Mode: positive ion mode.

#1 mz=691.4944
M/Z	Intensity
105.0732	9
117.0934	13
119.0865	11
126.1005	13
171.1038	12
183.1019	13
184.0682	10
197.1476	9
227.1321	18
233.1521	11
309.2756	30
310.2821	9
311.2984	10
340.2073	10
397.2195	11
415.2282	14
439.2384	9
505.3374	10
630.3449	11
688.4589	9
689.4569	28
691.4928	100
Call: Ion formula probably C35H72NaO11+. Another ion of the same compound would help confirm this. Observed at 7.5 min.

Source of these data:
Organism: Homo sapiens
Acquired on: maXis
Preparation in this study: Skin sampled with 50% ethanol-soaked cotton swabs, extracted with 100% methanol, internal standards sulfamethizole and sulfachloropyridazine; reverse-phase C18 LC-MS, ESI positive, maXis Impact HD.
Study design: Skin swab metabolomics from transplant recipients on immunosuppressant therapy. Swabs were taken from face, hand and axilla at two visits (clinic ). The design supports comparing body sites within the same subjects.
Clinical group: transplant recipients, chronic illness
Method: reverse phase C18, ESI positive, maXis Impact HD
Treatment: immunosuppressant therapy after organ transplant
Material: face skin swab
Time: lab visit
Extract: methanol 100%
Side: Right
Study: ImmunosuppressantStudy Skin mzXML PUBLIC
